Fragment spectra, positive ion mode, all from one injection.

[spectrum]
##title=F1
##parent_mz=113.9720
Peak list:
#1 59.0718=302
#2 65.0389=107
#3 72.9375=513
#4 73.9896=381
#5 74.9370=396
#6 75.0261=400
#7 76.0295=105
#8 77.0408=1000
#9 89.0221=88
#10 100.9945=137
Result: Likely inorganic or metal-containing ion. This scan alone may not settle the call. (p = 0.78). RT 247 s.

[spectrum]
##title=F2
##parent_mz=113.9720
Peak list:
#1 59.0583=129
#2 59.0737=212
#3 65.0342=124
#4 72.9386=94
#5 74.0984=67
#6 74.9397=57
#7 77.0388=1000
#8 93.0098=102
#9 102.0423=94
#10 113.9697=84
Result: Likely inorganic or metal-containing ion. This scan alone may not settle the call. (p = 0.78). RT 248 s.

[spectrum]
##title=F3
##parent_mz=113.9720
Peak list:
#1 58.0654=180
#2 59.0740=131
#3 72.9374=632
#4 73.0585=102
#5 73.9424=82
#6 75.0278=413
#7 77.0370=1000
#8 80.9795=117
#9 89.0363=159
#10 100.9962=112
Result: Likely inorganic or metal-containing ion. This scan alone may not settle the call. (p = 0.78). RT 250 s.

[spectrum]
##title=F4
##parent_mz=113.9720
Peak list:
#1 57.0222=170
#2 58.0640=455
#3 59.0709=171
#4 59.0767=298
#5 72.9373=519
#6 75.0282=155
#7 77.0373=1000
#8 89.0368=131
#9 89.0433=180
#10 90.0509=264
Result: Likely inorganic or metal-containing ion. This scan alone may not settle the call. (p = 0.78). RT 251 s.

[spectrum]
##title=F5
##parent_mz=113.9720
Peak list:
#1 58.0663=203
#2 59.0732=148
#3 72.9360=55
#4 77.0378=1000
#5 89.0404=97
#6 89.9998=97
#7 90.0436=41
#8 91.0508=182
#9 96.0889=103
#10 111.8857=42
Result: Likely inorganic or metal-containing ion. This scan alone may not settle the call. (p = 0.78). RT 256 s.

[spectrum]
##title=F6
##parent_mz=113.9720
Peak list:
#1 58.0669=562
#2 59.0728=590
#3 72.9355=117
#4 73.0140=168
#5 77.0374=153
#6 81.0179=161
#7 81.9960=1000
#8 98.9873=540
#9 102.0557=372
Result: Likely inorganic or metal-containing ion. This scan alone may not settle the call. (p = 0.78). RT 258 s.

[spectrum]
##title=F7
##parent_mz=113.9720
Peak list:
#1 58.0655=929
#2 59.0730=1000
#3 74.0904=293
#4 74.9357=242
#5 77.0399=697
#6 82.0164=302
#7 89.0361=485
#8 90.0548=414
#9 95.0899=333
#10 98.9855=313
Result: Likely inorganic or metal-containing ion. This scan alone may not settle the call. (p = 0.78). RT 259 s.

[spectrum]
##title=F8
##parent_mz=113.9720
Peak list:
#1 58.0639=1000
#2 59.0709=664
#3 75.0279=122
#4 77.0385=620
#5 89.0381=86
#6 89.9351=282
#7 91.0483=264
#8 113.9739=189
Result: Likely inorganic or metal-containing ion. This scan alone may not settle the call. (p = 0.78). RT 261 s.

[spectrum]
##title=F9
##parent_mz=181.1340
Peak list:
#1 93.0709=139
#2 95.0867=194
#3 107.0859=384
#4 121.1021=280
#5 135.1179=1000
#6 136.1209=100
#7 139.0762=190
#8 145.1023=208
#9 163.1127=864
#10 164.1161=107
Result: Ion formula probably C10H17N2O+. Another ion of the same compound would help confirm this. RT 312 s.

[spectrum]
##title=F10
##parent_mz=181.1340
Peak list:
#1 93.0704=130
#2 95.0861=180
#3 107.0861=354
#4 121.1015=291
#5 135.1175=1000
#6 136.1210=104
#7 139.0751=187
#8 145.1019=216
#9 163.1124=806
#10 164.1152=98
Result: Ion formula probably C10H17N2O+. Another ion of the same compound would help confirm this. RT 313 s.

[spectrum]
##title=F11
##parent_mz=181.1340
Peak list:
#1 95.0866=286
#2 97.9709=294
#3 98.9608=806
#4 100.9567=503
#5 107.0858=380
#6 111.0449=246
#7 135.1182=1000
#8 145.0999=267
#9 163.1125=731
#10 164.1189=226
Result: Ion formula probably C10H17N2O+. Another ion of the same compound would help confirm this. RT 315 s.

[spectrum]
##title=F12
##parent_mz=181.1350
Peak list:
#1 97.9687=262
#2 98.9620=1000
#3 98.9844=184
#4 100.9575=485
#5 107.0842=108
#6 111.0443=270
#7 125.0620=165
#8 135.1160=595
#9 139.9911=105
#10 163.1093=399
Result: Ion formula probably C10H17N2O+. Another ion of the same compound would help confirm this. Much of the strong signal is not assigned to this ion. RT 318 s.

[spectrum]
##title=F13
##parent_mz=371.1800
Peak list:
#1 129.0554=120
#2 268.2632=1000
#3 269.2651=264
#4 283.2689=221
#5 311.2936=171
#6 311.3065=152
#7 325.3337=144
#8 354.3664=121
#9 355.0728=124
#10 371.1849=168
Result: Likely siloxane background ion. This scan alone may not settle the call. (p = 0.93). RT 510 s.

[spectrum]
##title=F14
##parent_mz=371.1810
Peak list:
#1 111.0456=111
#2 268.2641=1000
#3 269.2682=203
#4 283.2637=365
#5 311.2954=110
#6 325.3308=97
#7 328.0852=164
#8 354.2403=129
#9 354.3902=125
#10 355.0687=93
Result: Likely siloxane background ion. This scan alone may not settle the call. (p = 0.93). RT 511 s.

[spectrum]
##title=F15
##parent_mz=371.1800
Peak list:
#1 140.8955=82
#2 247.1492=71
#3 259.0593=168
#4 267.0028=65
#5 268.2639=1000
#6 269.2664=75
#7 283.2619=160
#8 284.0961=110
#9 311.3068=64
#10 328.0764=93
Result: Likely siloxane background ion. This scan alone may not settle the call. (p = 0.93). RT 513 s.

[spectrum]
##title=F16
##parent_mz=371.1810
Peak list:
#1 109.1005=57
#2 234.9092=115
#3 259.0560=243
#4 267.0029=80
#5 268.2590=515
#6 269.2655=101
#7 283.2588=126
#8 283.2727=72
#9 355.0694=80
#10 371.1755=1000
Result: Likely siloxane background ion. This scan alone may not settle the call. (p = 0.93). RT 514 s.

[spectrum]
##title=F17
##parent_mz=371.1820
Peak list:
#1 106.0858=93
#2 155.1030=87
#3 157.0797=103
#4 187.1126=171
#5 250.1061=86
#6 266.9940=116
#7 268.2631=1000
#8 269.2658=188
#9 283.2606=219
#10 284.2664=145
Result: Likely siloxane background ion. This scan alone may not settle the call. (p = 0.93). RT 517 s.

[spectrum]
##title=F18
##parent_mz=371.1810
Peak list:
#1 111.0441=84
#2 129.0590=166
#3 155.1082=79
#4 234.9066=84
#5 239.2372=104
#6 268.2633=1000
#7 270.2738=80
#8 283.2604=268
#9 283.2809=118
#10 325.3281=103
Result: Likely siloxane background ion. This scan alone may not settle the call. (p = 0.93). RT 518 s.

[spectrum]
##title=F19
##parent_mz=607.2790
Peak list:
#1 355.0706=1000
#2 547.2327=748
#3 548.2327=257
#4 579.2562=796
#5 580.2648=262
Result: Likely siloxane background ion. This scan alone may not settle the call. (p = 0.93). RT 541 s.

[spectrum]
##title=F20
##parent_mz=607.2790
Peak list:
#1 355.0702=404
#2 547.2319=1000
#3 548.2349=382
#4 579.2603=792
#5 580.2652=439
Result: Likely siloxane background ion. This scan alone may not settle the call. (p = 0.93). RT 542 s.

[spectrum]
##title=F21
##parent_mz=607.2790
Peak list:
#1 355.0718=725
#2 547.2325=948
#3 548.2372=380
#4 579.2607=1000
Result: Likely siloxane background ion. This scan alone may not settle the call. (p = 0.93). RT 543 s.

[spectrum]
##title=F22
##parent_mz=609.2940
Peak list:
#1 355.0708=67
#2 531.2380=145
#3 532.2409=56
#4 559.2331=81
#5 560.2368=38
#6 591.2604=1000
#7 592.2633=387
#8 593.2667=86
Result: Likely siloxane background ion. This scan alone may not settle the call. (p = 0.86). RT 580 s.

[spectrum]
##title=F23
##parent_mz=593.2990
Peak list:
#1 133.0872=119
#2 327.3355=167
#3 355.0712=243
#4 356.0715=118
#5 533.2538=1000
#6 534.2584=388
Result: Likely siloxane background ion. This scan alone may not settle the call. (p = 0.93). RT 610 s.

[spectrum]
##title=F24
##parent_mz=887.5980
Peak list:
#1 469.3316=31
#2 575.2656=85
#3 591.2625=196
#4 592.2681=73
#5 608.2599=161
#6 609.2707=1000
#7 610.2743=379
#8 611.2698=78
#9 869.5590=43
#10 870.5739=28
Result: Likely siloxane background ion. This scan alone may not settle the call. (p = 0.93). RT 650 s.

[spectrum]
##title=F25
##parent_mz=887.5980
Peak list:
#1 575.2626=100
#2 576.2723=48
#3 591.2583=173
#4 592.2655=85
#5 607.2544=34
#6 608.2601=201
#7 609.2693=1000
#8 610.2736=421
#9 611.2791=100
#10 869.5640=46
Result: Likely siloxane background ion. This scan alone may not settle the call. (p = 0.93). RT 651 s.

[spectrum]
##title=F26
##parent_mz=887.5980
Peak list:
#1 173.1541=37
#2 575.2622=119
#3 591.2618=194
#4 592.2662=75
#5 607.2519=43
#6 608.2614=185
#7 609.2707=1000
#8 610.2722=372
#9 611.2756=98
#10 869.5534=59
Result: Likely siloxane background ion. This scan alone may not settle the call. (p = 0.93). RT 653 s.

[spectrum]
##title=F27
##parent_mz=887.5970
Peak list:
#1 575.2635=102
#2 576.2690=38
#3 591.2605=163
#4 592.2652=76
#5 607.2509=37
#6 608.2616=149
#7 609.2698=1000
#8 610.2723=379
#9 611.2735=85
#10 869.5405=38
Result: Likely siloxane background ion. This scan alone may not settle the call. (p = 0.93). RT 655 s.

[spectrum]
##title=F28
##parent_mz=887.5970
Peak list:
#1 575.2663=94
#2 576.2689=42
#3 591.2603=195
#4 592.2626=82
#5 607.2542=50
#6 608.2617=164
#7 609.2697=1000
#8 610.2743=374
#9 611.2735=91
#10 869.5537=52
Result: Likely siloxane background ion. This scan alone may not settle the call. (p = 0.93). RT 675 s.

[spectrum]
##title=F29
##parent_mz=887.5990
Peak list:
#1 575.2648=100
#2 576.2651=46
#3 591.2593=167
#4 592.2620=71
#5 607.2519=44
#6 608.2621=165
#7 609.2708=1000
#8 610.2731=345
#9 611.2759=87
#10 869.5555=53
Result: Likely siloxane background ion. This scan alone may not settle the call. (p = 0.93). RT 678 s.

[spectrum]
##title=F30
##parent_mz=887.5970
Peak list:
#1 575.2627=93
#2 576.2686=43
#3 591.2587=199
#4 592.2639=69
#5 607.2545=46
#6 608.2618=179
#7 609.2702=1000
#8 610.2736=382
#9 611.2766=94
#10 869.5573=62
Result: Likely siloxane background ion. This scan alone may not settle the call. (p = 0.93). RT 682 s.

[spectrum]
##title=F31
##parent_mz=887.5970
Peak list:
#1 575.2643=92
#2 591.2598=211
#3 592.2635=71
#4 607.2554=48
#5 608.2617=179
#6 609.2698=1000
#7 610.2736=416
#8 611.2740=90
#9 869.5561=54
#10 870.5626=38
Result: Likely siloxane background ion. This scan alone may not settle the call. (p = 0.93). RT 683 s.

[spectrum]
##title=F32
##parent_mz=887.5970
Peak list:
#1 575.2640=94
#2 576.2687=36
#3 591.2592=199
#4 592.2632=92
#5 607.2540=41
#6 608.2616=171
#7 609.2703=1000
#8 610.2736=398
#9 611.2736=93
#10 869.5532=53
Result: Likely siloxane background ion. This scan alone may not settle the call. (p = 0.93). RT 685 s.

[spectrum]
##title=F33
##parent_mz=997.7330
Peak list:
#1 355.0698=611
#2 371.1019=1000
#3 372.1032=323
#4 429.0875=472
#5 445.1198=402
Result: Likely siloxane background ion. (p = 0.95). RT 688 s.

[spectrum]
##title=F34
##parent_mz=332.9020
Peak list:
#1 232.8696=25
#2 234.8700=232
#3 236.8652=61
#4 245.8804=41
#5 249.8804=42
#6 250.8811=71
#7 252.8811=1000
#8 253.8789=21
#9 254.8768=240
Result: Likely inorganic or metal-containing ion. (p = 0.80). RT 697 s.

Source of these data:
Organism: Camellia sinensis
Study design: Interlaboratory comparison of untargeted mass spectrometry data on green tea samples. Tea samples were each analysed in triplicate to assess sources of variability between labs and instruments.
This injection: material: green tea
Data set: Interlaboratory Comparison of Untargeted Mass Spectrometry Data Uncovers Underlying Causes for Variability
Keywords: natural products, green tea, comparison
MassIVE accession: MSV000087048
